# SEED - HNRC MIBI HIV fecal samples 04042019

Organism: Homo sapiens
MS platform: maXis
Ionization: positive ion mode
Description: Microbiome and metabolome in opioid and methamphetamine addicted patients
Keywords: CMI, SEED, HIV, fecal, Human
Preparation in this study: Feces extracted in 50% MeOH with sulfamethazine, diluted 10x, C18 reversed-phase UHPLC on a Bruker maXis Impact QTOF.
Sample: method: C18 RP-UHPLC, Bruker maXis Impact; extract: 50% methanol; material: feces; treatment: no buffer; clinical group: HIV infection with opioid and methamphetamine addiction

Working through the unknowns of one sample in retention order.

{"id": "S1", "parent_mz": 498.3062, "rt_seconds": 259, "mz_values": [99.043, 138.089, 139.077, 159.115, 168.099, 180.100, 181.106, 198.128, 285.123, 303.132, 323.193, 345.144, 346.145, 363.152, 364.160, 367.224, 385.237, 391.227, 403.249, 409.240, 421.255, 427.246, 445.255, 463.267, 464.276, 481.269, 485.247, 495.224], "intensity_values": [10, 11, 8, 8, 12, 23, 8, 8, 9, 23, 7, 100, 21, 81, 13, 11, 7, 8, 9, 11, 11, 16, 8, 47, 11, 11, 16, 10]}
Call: Tentative composition C26H44NO8+. This scan alone may not settle the call.

{"id": "S2", "parent_mz": 607.3129, "rt_seconds": 262, "mz_values": [124.075, 180.101, 181.104, 182.081, 301.153, 303.169, 304.172, 315.134, 317.147, 347.160, 482.228, 484.241], "intensity_values": [6, 100, 11, 3, 6, 46, 6, 4, 4, 4, 2, 2], "label": ["C7H10NO+", "C10H14NO2+", "", "", "C17H21N2O3+", "C17H23N2O3+", "", "", "C17H21N2O4+", "", "", ""]}
Call: C33H43N4O7+; most likely C33H42N4O7 as [M+H]+. No structure assigned. Class: Tetrapyrroles and derivatives.

{"id": "S3", "parent_mz": 547.3275, "rt_seconds": 262, "mz_values": [83.085, 126.090, 166.086, 168.100, 180.103, 191.107, 239.150, 255.149, 271.142, 272.152, 273.154, 273.223, 283.148, 297.159, 298.167, 299.172, 345.181, 406.214, 420.227, 421.236, 422.244, 423.247, 424.252, 526.358, 527.363, 545.272, 545.359, 547.328], "intensity_values": [5, 7, 4, 4, 3, 3, 2, 2, 5, 37, 6, 4, 4, 30, 100, 26, 4, 4, 4, 4, 52, 26, 5, 4, 3, 4, 6, 64], "label": ["C6H11+", "C7H12NO+", "C9H12NO2+", "", "", "", "", "", "C16H19N2O2+", "", "", "", "", "", "", "", "", "", "", "C27H33O4+", "", "", "", "", "", "", "", "precursor"]}
Call: Tentative composition C32H43N4O4+. This scan alone may not settle the call.

{"id": "S4", "parent_mz": 478.2978, "rt_seconds": 266, "mz_values": [380.331, 381.334, 382.337, 398.342, 399.345, 458.364, 478.297], "intensity_values": [100, 31, 4, 36, 10, 4, 35], "label": ["C27H42N+ (loss of H2O4S)", "", "", "C27H44NO+ (loss of SO3)", "", "", "precursor"]}
Call: Tentative composition C27H44NO4S+. Class: Steroids and steroid derivatives.

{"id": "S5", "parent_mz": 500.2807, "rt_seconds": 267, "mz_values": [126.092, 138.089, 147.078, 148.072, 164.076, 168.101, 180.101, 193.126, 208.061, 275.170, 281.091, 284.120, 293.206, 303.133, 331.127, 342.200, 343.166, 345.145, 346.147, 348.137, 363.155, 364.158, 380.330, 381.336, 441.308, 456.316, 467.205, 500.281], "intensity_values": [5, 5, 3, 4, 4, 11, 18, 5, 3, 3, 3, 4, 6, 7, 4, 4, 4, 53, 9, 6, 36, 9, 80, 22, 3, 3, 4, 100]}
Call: Tentative composition C27H43NNaO4S+. This scan alone may not settle the call.

{"id": "S6", "parent_mz": 609.3271, "rt_seconds": 271, "mz_values": [124.075, 164.070, 180.101, 181.104, 182.080, 287.137, 303.170, 304.173, 317.149, 361.174, 484.243, 485.247], "intensity_values": [8, 4, 100, 11, 7, 4, 39, 7, 4, 2, 9, 4], "label": ["C7H10NO+", "C9H10NO2+", "C10H14NO2+", "", "C9H12NO3+", "C16H19N2O3+", "", "", "", "", "", ""]}
Call: C33H45N4O7+; most likely C33H44N4O7 as [M+H]+. No structure assigned. Class: Tetrapyrroles and derivatives.
Ranked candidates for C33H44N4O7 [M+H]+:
CCC1=C(C)C(Cc2[nH]c(Cc3[nH]c(CC4NC(=O)C(C)=C4CCO)c(C)c3CCC(=O)O)c(CCC(=O)O)c2C)NC1=O 0.30
CC=C1C(=O)NC(Cc2[nH]c(Cc3[nH]c(=CC4NC(=O)C(C)C4CC)c(=CO)c3CCC(=O)O)c(CCC(=O)O)c2C)C1C 0.04
CCC1C(=O)NC(Cc2[nH]c(Cc3[nH]c(C=C4NC(=O)C(C)C4CC)c(C)c3CCC(=O)O)c(CCC(=O)O)c2C)C1=CO 0.04
something else 0.62

{"id": "S7", "parent_mz": 432.3467, "rt_seconds": 272, "mz_values": [112.075, 161.132, 255.210, 273.221, 414.336, 415.339, 416.342], "intensity_values": [18, 5, 4, 5, 100, 36, 5], "label": ["C6H10NO+", "C12H17+", "", "C19H29O+", "C27H44NO2+ (loss of H2O)", "", ""]}
Call: [M+H]+ of C27H45NO3; a weak lead is CC1CNC2C(C)C3C(CC4C5CCC6CC(O)CCC6(C)C5CCC43C)OC2(O)C1 or something close to it.
Ranked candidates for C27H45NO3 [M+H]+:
CC1CNC2C(C)C3C(CC4C5CCC6CC(O)CCC6(C)C5CCC43C)OC2(O)C1 0.35
CC1CNC2(CC1O)OC1CC3C4CCC5CC(O)CCC5(C)C4CCC3(C)C1C2C 0.06
Peimine, CC1CCC2N(C1)CC1C3CC4C(CC(O)C5CC(O)CCC54C)C3CCC1C2(C)O 0.03
something else 0.56

{"id": "S8", "parent_mz": 549.3433, "rt_seconds": 272, "mz_values": [299.175, 300.182, 301.186, 302.190, 424.259, 425.266, 426.271, 547.328, 549.343], "intensity_values": [67, 100, 22, 3, 17, 25, 10, 4, 44], "label": ["", "", "", "", "", "C27H37O4+", "", "", "precursor"]}
Call: C32H45N4O4+; most likely C32H44N4O4 as [M+H]+. No structure assigned. Class: Tetrapyrroles and derivatives. This scan alone may not settle the call.

{"id": "S9", "parent_mz": 399.2261, "rt_seconds": 272, "mz_values": [83.085, 107.048, 108.080, 126.090, 135.087, 150.089, 166.085, 168.101, 169.102, 180.101, 200.129, 214.121, 233.164, 274.144, 275.172, 293.185, 294.189], "intensity_values": [4, 27, 24, 9, 3, 12, 4, 100, 10, 9, 5, 4, 3, 17, 8, 5, 5], "label": ["", "C7H7O+", "C7H10N+", "C7H12NO+", "", "C9H12NO+", "C9H12NO2+", "C9H14NO2+", "", "C10H14NO2+", "", "", "", "C16H20NO3+", "C16H23N2O2+", "C16H25N2O3+", ""]}
Call: C23H31N2O4+; most likely C23H30N2O4 as [M+H]+. No structure assigned.

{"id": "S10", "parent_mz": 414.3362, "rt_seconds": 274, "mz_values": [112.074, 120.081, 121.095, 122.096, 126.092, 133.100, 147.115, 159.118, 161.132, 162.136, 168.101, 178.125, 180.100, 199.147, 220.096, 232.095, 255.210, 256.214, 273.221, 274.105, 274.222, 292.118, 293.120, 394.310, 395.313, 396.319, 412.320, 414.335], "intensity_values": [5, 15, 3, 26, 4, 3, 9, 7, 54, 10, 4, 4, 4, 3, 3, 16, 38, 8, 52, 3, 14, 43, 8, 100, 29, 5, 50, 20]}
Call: Tentative composition C27H44NO2+. This scan alone may not settle the call.

{"id": "S11", "parent_mz": 613.3602, "rt_seconds": 276, "mz_values": [148.072, 180.101, 181.105, 202.083, 277.131, 279.147, 287.141, 301.166, 303.170, 305.187, 311.134, 312.135, 315.162, 323.137, 324.120, 325.131, 327.162, 337.070, 343.170, 428.195, 466.225, 467.235, 486.260, 488.214, 489.213, 593.334, 596.352, 611.290], "intensity_values": [9, 100, 17, 12, 10, 6, 9, 5, 12, 9, 17, 5, 10, 23, 5, 5, 5, 6, 7, 7, 5, 5, 9, 18, 6, 6, 6, 9], "label": ["", "C10H14NO2+", "", "", "C18H17N2O+", "C18H19N2O+", "C21H19O+", "", "", "C22H25O+", "", "", "C13H23N4O5+", "C19H19N2O3+", "", "C22H17N2O+", "C14H23N4O5+", "", "", "", "", "", "", "", "", "", "", ""]}
Call: C33H49N4O7+; most likely C33H48N4O7 as [M+H]+. No structure assigned. This scan alone may not settle the call.

{"id": "S12", "parent_mz": 442.1185, "rt_seconds": 277, "mz_values": [126.089, 166.086, 168.100, 180.099, 271.070, 271.202, 272.072, 289.079, 297.073, 299.063, 300.066, 317.075, 318.074, 343.166, 428.322, 439.189, 442.117], "intensity_values": [2, 2, 4, 2, 15, 2, 4, 3, 2, 77, 9, 8, 2, 2, 3, 2, 100], "label": ["", "", "C9H14NO2+", "", "", "", "", "", "", "", "", "", "", "", "", "", "precursor"]}
Call: [M+Na]+ of C20H19F2N3O5, probably Dolutegravir, CC1CCOC2Cn3cc(C(=O)NCc4ccc(F)cc4F)c(=O)c(O)c3C(=O)N12. Class: Pyridines and derivatives.
Ranked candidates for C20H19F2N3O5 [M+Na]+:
Dolutegravir, CC1CCOC2Cn3cc(C(=O)NCc4ccc(F)cc4F)c(=O)c(O)c3C(=O)N12 0.85
something else 0.15

{"id": "S13", "parent_mz": 635.3410, "rt_seconds": 281, "mz_values": [148.076, 180.102, 202.083, 203.088, 204.063, 206.080, 273.127, 275.140, 307.160, 327.140, 327.168, 328.132, 331.162, 332.167, 415.149, 417.158, 468.209, 632.304, 633.331, 635.342], "intensity_values": [10, 38, 44, 9, 10, 8, 5, 12, 8, 10, 19, 7, 100, 21, 8, 6, 5, 8, 6, 11], "label": ["", "C10H14NO2+", "", "", "", "C11H12NO3+", "", "", "", "", "", "", "", "", "", "C19H26N2NaO7+", "", "", "", "precursor"]}
Call: Tentative composition C33H48N4NaO7+. Another ion of the same compound would help confirm this.

{"id": "S14", "parent_mz": 486.2591, "rt_seconds": 283, "mz_values": [126.089, 140.105, 166.087, 168.100, 180.101, 181.105, 182.079, 273.125, 285.128, 286.131, 287.137, 301.154, 302.150, 303.167, 329.149, 330.153, 343.160, 345.145, 346.153, 347.157, 359.161, 360.168, 361.176, 362.178, 426.239, 466.342, 484.355, 486.261], "intensity_values": [6, 8, 5, 4, 24, 3, 19, 8, 4, 8, 7, 19, 4, 9, 10, 7, 4, 23, 39, 13, 13, 5, 88, 25, 11, 9, 12, 100], "label": ["C7H12NO+", "C8H14NO+", "C9H12NO2+", "C9H14NO2+", "C10H14NO2+", "", "C9H12NO3+", "", "", "", "C16H19N2O3+", "C17H21N2O3+", "C16H20N3O3+", "C17H23N2O3+", "", "", "C19H23N2O4+", "", "", "", "", "", "", "", "C24H32N3O4+ (loss of C2H4O2)", "", "", "precursor"]}
Call: C26H36N3O6+; most likely C26H35N3O6 as [M+H]+. No structure assigned.

{"id": "S15", "parent_mz": 643.3183, "rt_seconds": 284, "mz_values": [126.089, 150.087, 164.066, 166.085, 168.100, 180.102, 181.101, 208.044, 210.059, 210.112, 275.175, 291.150, 292.115, 293.189, 301.152, 303.167, 305.183, 333.121, 335.140, 336.147, 375.136, 376.139, 429.166, 440.212, 500.222, 501.222, 502.223, 643.315], "intensity_values": [13, 15, 6, 7, 9, 70, 11, 7, 9, 5, 41, 7, 6, 11, 13, 17, 6, 6, 26, 6, 47, 6, 16, 5, 100, 31, 14, 25], "label": ["", "", "C4H10N3O4+", "C9H12NO2+", "C9H14NO2+", "C10H14NO2+", "C14H13+", "C6H10NO7+", "", "C11H16NO3+", "", "C16H23N2OS+", "", "", "", "C17H23N2O3+", "C17H25N2O3+", "", "", "", "", "", "", "C24H30N3O5+", "", "", "", "precursor"]}
Call: Tentative composition C33H47N4O7S+. This scan alone may not settle the call.

{"id": "S16", "parent_mz": 611.3439, "rt_seconds": 285, "mz_values": [108.080, 126.089, 148.075, 150.090, 151.093, 166.085, 168.101, 169.105, 180.100, 194.080, 233.164, 275.175, 276.178, 293.185, 294.188, 319.165, 611.343], "intensity_values": [6, 4, 2, 35, 3, 5, 100, 10, 6, 6, 4, 40, 8, 66, 12, 4, 3], "label": ["C7H10N+", "", "", "C9H12NO+", "", "C9H12NO2+", "C9H14NO2+", "", "C10H14NO2+", "C10H12NO3+", "C14H21N2O+", "C16H23N2O2+", "", "C16H25N2O3+", "", "", "precursor"]}
Call: Tentative composition C33H47N4O7+. Class: Tetrapyrroles and derivatives.

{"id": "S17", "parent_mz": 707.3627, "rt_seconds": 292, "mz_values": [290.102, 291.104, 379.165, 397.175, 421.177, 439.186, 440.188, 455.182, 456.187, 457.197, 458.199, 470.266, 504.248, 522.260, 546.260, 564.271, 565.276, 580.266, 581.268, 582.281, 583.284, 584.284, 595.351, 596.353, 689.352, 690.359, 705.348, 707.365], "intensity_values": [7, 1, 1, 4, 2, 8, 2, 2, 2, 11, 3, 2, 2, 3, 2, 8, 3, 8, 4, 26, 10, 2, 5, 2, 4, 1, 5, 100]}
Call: Mass differences fit H2O to 689.352. Ranked ion formulas (unconfirmed): C38H51N4O9+, score 0.13.

{"id": "S18", "parent_mz": 627.3199, "rt_seconds": 292, "mz_values": [126.090, 144.074, 150.090, 166.067, 168.044, 168.099, 169.102, 180.101, 188.108, 202.084, 210.056, 233.160, 275.175, 276.174, 291.152, 293.183, 294.192, 327.132, 335.141, 336.143, 375.138, 500.223, 501.219, 607.300, 624.036, 625.042, 625.351, 625.549], "intensity_values": [18, 8, 46, 24, 12, 7, 6, 17, 7, 10, 26, 9, 100, 19, 13, 20, 7, 21, 42, 10, 7, 10, 7, 6, 83, 18, 22, 12], "label": ["C7H12NO+", "", "C9H12NO+", "C9H12NS+", "C11H6NO+", "", "C13H13+", "C10H14NO2+", "", "C12H12NO2+", "C10H12NO2S+", "C9H21N4O3+", "", "", "", "", "", "", "", "", "", "", "C30H33N2O3S+", "", "", "", "", ""]}
Call: C33H47N4O6S+; most likely C33H46N4O6S as [M+H]+. No structure assigned. This scan alone may not settle the call.

{"id": "S19", "parent_mz": 368.1886, "rt_seconds": 293, "mz_values": [86.005, 91.054, 93.069, 95.083, 105.068, 106.071, 107.085, 116.070, 117.069, 119.084, 129.069, 131.014, 132.011, 133.015, 145.101, 146.026, 159.115, 160.044, 161.130, 180.100, 187.144, 192.033, 200.075, 219.122, 262.159, 308.167, 322.181, 368.187], "intensity_values": [25, 10, 8, 9, 10, 9, 8, 18, 12, 10, 9, 9, 100, 9, 17, 13, 11, 7, 17, 11, 7, 13, 8, 9, 22, 55, 32, 28], "label": ["C3H4NS+", "C7H7+", "C7H9+", "", "C8H9+", "", "C8H11+", "C5H10NO2+", "C9H9+", "C9H11+", "C10H9+", "C5H7O2S+", "C4H6NO2S+", "", "C11H13+", "C5H8NO2S+", "C12H15+", "", "C12H17+", "C10H14NO2+", "", "C6H10NO4S+", "C9H14NO2S+", "", "", "C17H26NO2S+ (loss of C2H4O2)", "C18H28NO2S+ (loss of CH2O2)", "precursor"]}
Call: C19H30NO4S+; most likely C19H29NO4S as [M+H]+. No structure assigned.
